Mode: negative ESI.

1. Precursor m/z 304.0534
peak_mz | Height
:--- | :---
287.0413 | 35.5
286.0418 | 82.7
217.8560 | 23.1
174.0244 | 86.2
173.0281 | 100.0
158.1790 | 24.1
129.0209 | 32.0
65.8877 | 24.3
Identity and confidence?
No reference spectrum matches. Tentative formulas, best first: C10H15N3O4PS- 0.09. Losses from the precursor: H2O to 286.0418. RT = 12.5 min Collision energy 40.

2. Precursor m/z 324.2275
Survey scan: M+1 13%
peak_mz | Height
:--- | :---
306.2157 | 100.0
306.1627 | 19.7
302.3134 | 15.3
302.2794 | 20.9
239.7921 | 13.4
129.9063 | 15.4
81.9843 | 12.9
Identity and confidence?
Tentative composition C19H31O4-. The selected precursor is its M+1 isotope peak. RT = 12.5 min Collision energy 40.

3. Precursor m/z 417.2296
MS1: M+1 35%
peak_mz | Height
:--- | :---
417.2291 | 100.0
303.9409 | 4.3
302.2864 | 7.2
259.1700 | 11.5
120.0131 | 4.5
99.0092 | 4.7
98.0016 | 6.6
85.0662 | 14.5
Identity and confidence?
Tentative composition C24H33O6-. RT = 12.6 min Collision energy 40.

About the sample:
Organism or sample type: Mus musculus
Acquired on: Thermo Q Exactive HF hybrid Orbitrap
Study design: Metabolomics of the anterior cingulate cortex of two autism mouse models (Shank3b knockout and FMR1 knockout) compared with their wild-type controls. The design has four mice per genotype plus pooled QC runs.
Genotype: wild type
Strain: C57 (wild-type control for Shank3b)
Material: anterior cingulate cortex
Run details: treatment: WT; chromatography: Reversed phase; Thermo Hypersil GOLD aQ (100 x 2.1mm,1.9um)
Dataset: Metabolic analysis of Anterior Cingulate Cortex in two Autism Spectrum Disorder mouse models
